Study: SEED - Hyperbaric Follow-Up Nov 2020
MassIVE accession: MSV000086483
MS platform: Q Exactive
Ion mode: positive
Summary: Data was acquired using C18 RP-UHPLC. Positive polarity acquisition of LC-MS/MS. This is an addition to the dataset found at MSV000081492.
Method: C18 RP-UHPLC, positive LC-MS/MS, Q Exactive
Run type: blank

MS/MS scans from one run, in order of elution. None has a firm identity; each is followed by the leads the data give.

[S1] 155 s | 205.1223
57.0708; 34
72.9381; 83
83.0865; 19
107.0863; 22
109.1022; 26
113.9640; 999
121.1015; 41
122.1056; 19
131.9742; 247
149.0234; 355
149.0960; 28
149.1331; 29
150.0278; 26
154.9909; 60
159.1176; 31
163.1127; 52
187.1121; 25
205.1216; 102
Reads as inorganic or metal-containing ion. Estimated probability 0.80.

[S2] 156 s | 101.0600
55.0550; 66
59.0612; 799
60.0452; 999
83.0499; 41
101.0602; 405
Composition C5H9O2+; not identified further. Some main peaks are unassigned, so the spectrum may be mixed.

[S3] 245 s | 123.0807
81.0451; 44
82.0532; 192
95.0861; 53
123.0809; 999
Composition C8H11O+; not identified further.

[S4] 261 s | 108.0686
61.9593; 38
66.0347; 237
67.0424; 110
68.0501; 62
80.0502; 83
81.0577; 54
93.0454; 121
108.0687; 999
Precursor loses HCN to 81.0577. Small ions: 93.0454 C5H5N2+, 68.0501 C4H6N+. No confident formula. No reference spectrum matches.

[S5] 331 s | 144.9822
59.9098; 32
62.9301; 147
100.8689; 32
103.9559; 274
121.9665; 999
Reads as inorganic or metal-containing ion. Estimated probability 0.80.

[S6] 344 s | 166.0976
57.0657; 16
67.0090; 19
71.0445; 18
71.9794; 18
91.8867; 28
120.9096; 20
124.0872; 999 [C6H10N3+ (loss of C2H2O)]
125.0727; 110
125.0817; 123
142.9512; 23
148.0861; 25
166.0976; 240 [C8H12N3O+ precursor]
Likely formula C8H11N3O ([M+H]+, ion C8H12N3O+). Likely class: Organonitrogen compounds. This scan alone may not settle the call. Estimated probability 0.93.

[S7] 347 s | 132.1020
60.0816; 375 [C3H10N+ (loss of C3H4O2)]
62.9299; 495
72.0817; 15
73.0291; 999 [C3H5O2+ (loss of C3H9N)]
86.0971; 84 [C5H12N+ (loss of CH2O2)]
88.0049; 20
89.0717; 12
103.9562; 120
115.9647; 10
121.9665; 380
132.1022; 699 [C6H14NO2+ precursor]
Likely formula C6H14NO2 ([M]+, ion C6H14NO2+). Likely class: Organonitrogen compounds. Estimated probability 0.80.
Candidates, with the chance of each: 2-formyloxyethyl(trimethyl)azanium, C[N+](C)(C)CCOC=O as [M]+, p=26%; Beta-alanine betaine, C[N+](C)(C)CCC(=O)[O-] as [M+H]+, p=11%; other, p=63%

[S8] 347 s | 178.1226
95.0604; 14
119.0497; 16 [C8H7O+ (loss of C3H9N)]
121.0888; 30 [C8H11N+•]
122.0966; 27 [C8H12N+ (loss of C3H4O)]
135.1045; 83 [C9H13N+•]
135.1137; 13
136.0871; 36
137.0822; 24
137.0966; 15 [C9H13O+ (loss of C2H3N)]
137.1065; 43
138.0912; 20 [C8H12NO+ (loss of C3H4)]
155.9746; 17
160.1121; 23 [C11H14N+ (loss of H2O)]
161.0957; 28 [C11H13O+ (loss of NH3)]
161.1075; 17
162.0906; 20
162.1025; 19
178.1223; 999 [C11H16NO+ precursor]
Likely formula C11H15NO ([M+H]+, ion C11H16NO+). Estimated probability 0.75.

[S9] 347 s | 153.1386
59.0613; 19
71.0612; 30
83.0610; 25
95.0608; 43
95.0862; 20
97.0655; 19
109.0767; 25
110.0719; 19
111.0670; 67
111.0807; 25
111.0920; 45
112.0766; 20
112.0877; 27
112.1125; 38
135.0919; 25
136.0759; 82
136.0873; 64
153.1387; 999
Ion formula probably C9H17N2+. The call may need more than this one scan.

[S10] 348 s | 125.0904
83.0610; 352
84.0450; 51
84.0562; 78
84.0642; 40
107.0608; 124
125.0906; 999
No confident formula. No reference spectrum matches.

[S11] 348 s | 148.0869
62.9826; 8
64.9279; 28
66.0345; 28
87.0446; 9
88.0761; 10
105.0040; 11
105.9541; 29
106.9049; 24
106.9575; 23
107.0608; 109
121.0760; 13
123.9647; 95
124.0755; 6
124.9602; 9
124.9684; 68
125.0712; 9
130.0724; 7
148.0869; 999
Composition C8H10N3+; not identified further. This ion alone may not settle the call.

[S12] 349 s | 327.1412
60.0452; 182
90.9769; 137
91.8873; 87
121.0630; 234 [C6H10NaO+]
123.0421; 697 [C5H8NaO2+]
125.0212; 152 [C4H6NaO3+]
132.9876; 360
137.0576; 561 [C6H10NaO2+ (loss of C8H14O5)]
139.0735; 87 [C6H12NaO2+ (loss of C8H12O5)]
155.0682; 242 [C6H12NaO3+ (loss of C8H12O4)]
164.0801; 84
173.0188; 84
179.0692; 91 [C8H12NaO3+ (loss of C6H12O4)]
181.0835; 159 [C8H14NaO3+ (loss of C6H10O4)]
191.0293; 999
197.0777; 388
213.1101; 138 [C9H18NaO4+ (loss of C5H6O3)]
327.1418; 250 [C14H24NaO7+ precursor]
Ion formula probably C14H24NaO7+. The call may need more than this one scan. Estimated probability 0.72.

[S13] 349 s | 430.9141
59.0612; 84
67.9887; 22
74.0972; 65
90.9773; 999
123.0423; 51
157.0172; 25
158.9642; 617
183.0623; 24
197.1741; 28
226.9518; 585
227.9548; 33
Probably not a sample metabolite as such: salt cluster ion, C6H6O12Na7+. Estimated probability 0.84.

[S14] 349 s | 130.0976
57.0708; 29
59.0612; 999 [C2H7N2+ (loss of C3H5NO)]
60.0452; 53 [C2H6NO+ (loss of C3H6N2)]
70.0660; 52 [C4H8N+ (loss of CH4N2O)]
71.0500; 74 [C4H7O+ (loss of CH5N3)]
71.0611; 151 [C3H7N2+ (loss of C2H5NO)]
72.0452; 27
74.0972; 28
85.0401; 33
87.0046; 35
88.0767; 26
88.1126; 29
89.0603; 80
89.0719; 14
97.0655; 19
112.0764; 16
113.9644; 16
130.0975; 70 [C5H12N3O+ precursor]
Likely formula C5H11N3O ([M+H]+, ion C5H12N3O+). Estimated probability 0.87.

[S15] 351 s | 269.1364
55.0550; 70 [C4H7+]
60.0452; 99
73.0406; 70
83.0859; 109 [C6H11+ (loss of C6H11NaO5)]
85.1018; 70 [C6H13+ (loss of C6H9NaO5)]
95.0864; 81 [C7H11+ (loss of C5H11NaO5)]
97.1019; 115 [C7H13+ (loss of C5H9NaO5)]
109.1019; 117 [C8H13+ (loss of C4H9NaO5)]
123.0420; 521 [C5H8NaO2+ (loss of C7H14O3)]
123.0808; 138 [C8H11O+ (loss of C4H11NaO4)]
123.1173; 76 [C9H15+ (loss of C3H7NaO5)]
181.0838; 371 [C8H14NaO3+ (loss of C4H8O2)]
226.2530; 111
269.1364; 999 [C12H22NaO5+ precursor]
Ion formula probably C12H22NaO5+. The call may need more than this one scan. Estimated probability 0.55.

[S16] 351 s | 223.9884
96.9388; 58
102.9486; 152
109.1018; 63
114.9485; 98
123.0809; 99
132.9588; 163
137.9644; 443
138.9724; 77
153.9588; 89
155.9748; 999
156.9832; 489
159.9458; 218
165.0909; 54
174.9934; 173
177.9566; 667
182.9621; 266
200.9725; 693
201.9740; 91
Reads as inorganic or metal-containing ion. Estimated probability 0.80.

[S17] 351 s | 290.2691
55.0550; 45 [C4H7+]
56.0504; 48 [C3H6N+]
57.0707; 32 [C4H9+]
58.0659; 35 [C3H8N+]
74.0607; 70 [C3H8NO+]
83.0860; 40 [C6H11+]
88.0764; 110 [C4H10NO+]
91.8895; 30
101.0600; 28 [C5H9O2+ (loss of C11H27NO)]
111.0446; 24
113.0603; 25 [C6H9O2+ (loss of C10H27NO)]
122.0816; 56 [C4H12NO3+ (loss of C12H24)]
123.0803; 34 [C8H11O+ (loss of C8H25NO2)]
127.0752; 28 [C7H11O2+ (loss of C9H25NO)]
169.0860; 120
242.2479; 340 [C15H32NO+ (loss of CH4O2)]
243.2518; 30
290.2691; 999 [C16H36NO3+ precursor]
Likely formula C16H35NO3 ([M+H]+, ion C16H36NO3+). Estimated probability 0.82.
Candidates for C16H35NO3 [M+H]+, with the chance of each: N,N-bis(2-hydroxyethyl)dodecan-1-amine oxide, CCCCCCCCCCCC[N+]([O-])(CCO)CCO, p=10%; other, p=90%

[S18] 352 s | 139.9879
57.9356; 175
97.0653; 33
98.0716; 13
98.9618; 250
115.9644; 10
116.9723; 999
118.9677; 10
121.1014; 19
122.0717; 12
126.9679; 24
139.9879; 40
Probably not a sample metabolite as such: nickel adduct ion, NiC4H6N2+. Estimated probability 0.60.

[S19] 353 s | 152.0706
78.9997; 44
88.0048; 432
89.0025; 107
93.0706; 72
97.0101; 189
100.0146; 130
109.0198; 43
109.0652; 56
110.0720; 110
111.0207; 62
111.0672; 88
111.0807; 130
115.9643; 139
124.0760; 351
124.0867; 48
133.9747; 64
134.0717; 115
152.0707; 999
Composition C8H10NO2+; not identified further. This scan alone may not settle the call.

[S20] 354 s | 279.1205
97.0652; 81 [C6H9O+ (loss of C7H11NaO4)]
149.0234; 149 [C8H5O3+ (loss of C5H15NaO2)]
191.1050; 76 [C10H16NaO2+ (loss of C3H4O3)]
243.1392; 59
279.1209; 999 [C13H20NaO5+ precursor]
Ion formula probably C13H20NaO5+. Estimated probability 0.87.
Candidates for C13H20O5 [M+Na]+, with the chance of each: O=C(O)C1=CC(C2CC2)CC(OCCCCO)O1, p=8%; CCOC(=O)CCC1(C(=O)OCC)CCCC1=O, p=5%; other, p=87%

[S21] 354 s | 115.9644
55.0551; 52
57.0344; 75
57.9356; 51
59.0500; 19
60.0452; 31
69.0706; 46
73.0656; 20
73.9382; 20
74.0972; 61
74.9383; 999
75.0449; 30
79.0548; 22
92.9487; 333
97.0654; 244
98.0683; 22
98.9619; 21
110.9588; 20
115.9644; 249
Reads as inorganic or metal-containing ion. This scan alone may not settle the call. Estimated probability 0.78.

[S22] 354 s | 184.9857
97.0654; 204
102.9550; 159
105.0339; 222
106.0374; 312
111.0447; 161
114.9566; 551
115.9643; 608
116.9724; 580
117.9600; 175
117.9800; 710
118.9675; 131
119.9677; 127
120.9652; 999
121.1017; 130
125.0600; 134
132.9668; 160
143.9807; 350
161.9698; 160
Reads as inorganic or metal-containing ion. This scan alone may not settle the call. Estimated probability 0.78.

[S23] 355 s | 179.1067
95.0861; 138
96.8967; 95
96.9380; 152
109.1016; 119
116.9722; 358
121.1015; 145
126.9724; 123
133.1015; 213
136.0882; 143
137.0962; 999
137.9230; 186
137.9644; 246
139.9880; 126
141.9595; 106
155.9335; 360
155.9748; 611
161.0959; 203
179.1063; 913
Likely formula C11H14O2 ([M+H]+, ion C11H15O2+).

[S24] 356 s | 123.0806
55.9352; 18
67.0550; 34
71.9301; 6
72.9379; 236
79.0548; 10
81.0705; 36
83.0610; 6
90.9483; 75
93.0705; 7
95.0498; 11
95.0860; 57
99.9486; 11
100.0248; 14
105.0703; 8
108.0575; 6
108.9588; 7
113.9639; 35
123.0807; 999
Likely formula C8H10O ([M+H]+, ion C8H11O+).

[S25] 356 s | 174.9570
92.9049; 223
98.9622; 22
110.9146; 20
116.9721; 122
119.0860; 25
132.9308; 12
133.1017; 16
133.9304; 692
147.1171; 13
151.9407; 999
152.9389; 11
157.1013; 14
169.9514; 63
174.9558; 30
Reads as inorganic or metal-containing ion. Estimated probability 0.80.
